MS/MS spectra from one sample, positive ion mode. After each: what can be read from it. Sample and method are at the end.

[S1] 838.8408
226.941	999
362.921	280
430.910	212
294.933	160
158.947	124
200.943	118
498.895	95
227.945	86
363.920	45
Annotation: Reads as salt cluster ion (C12H8O20F6Na11+). This scan alone may not settle the call. Estimated probability 0.87. Retention time: 7.0 min.

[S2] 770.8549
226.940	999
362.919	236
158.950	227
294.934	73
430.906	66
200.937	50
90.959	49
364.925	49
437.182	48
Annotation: Reads as salt cluster ion (C11H7O18F6Na10+). This scan alone may not settle the call. Estimated probability 0.86. Retention time: 7.0 min.

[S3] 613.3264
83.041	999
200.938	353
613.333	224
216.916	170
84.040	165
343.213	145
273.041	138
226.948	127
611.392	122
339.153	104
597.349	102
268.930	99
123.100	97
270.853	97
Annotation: Best ion formula, uncertain: C34H37N12+. This scan alone may not settle the call. Much of the strong signal is not assigned to this ion. Retention time: 6.9 min.

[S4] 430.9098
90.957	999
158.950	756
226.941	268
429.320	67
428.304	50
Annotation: Likely inorganic or metal-containing ion. Estimated probability 0.80. Retention time: 7.0 min.

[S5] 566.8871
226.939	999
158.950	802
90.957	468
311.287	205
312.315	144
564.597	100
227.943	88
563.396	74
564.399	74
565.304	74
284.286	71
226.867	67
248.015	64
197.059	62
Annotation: Likely inorganic or metal-containing ion. Estimated probability 0.80. Retention time: 6.9 min.

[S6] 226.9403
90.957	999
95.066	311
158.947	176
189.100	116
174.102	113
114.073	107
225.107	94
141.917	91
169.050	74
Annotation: Best ion formula, uncertain: C8HCl2N2O2+. This scan alone may not settle the call. Retention time: 6.9 min.

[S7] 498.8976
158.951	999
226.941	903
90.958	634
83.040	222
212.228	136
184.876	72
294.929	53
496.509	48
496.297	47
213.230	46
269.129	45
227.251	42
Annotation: Likely inorganic or metal-containing ion. Estimated probability 0.80. Retention time: 7.0 min.

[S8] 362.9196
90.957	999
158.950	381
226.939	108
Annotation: Likely inorganic or metal-containing ion. This scan alone may not settle the call. Estimated probability 0.54. Retention time: 7.0 min.

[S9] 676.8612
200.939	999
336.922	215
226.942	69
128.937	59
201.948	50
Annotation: Likely inorganic or metal-containing ion. Estimated probability 0.65. Retention time: 7.0 min.

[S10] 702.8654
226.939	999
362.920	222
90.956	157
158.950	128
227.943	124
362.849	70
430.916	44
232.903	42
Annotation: Reads as salt cluster ion (C10O10F15Na6+). This scan alone may not settle the call. Estimated probability 0.80. Retention time: 6.9 min.

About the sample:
MS platform: maXis
This injection: medium: reinforced clostridial medium with bile salts; run type: medium control; extract: methanol; method: polar C18 reverse phase, positive ESI, maXis Q-ToF; time: 72 h anaerobic incubation; strain: Prevotella denticola F0289, Oral Taxon 291
Study: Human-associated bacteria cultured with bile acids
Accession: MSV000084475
